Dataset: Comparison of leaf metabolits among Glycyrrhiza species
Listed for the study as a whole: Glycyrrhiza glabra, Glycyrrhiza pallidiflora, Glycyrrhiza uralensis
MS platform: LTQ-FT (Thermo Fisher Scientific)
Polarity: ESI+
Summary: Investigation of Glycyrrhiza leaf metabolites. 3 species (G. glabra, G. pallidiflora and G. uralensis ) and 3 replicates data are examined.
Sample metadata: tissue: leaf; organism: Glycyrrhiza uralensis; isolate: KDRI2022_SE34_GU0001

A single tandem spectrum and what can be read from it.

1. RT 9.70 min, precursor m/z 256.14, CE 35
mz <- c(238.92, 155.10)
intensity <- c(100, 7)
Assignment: Ion formula probably C9H22NO7+. The call may need more than this one scan.
